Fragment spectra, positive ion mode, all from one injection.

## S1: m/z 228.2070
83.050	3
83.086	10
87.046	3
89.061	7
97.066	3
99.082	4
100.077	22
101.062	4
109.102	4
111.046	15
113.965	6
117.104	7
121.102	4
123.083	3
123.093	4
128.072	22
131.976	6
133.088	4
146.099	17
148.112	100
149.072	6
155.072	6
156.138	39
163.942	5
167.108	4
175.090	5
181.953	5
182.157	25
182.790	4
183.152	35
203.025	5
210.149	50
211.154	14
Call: Best ion formula, uncertain: C12H26N3O+. A better scan would help confirm this. Some main peaks are unassigned, so the spectrum may be mixed. Eluted at 3.1 min.

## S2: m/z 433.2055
83.050	7	C5H7O+
111.044	13	C6H7O2+
113.060	2
127.076	5	C7H11O2+
129.055	5	C6H9O3+
155.070	100
156.074	10
173.081	21	C8H13O4+
199.096	2
217.107	15	C10H17O5+
389.180	7	C18H29O9+ (C2H4O lost)
433.211	16	C20H33O10+ (precursor)
Call: [M+H]+ of C20H32O10; best candidate, uncertain: 1,4,7,14,17,20-hexaoxacyclohexacosane-8,13,21,26-tetrone, O=C1CCCCC(=O)OCCOCCOC(=O)CCCCC(=O)OCCOCCO1. Class: Carboxylic acids and derivatives. Eluted at 3.1 min.
Possible structures for C20H32O10 [M+H]+ (probability): 1,4,7,14,17,20-hexaoxacyclohexacosane-8,13,21,26-tetrone, O=C1CCCCC(=O)OCCOCCOC(=O)CCCCC(=O)OCCOCCO1: 67%; none of these: 33%

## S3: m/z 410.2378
83.050	6	C5H7O+
89.060	14	C4H9O2+
99.044	9	C5H7O2+
101.060	4
111.044	18	C6H7O2+
127.075	4
129.055	6	C6H9O3+
133.086	6
137.060	5	C8H9O2+
155.070	100
156.073	11
173.081	72	C8H13O4+
174.084	7
199.096	4	C10H15O4+
217.107	38	C10H17O5+
218.110	5
261.133	34	C12H21O6+
262.136	5
305.159	16	C14H25O7+
306.162	3
349.185	4	C16H29O8+ (C2H7NO lost)
393.211	38	C18H33O9+ (NH3 lost)
394.215	10
410.238	12	C18H36NO9+ (precursor)
Call: Likely formula C18H32O9 ([M+NH4]+, ion C18H36NO9+). Eluted at 3.2 min.
Possible structures for C18H32O9 [M+NH4]+ (probability): O=C1CCCCC(=O)OCCOCCOCCOCCOCCOCCO1 (in silico): 12%; none of these: 88%

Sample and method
Sample origin: Homo sapiens
Instrument: Q Exactive
Preparation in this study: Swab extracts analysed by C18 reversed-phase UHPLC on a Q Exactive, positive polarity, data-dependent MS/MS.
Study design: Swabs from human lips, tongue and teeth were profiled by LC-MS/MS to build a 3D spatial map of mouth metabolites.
Method: C18 RP-UHPLC, Q Exactive, positive mode
Material: mouth swab
Project: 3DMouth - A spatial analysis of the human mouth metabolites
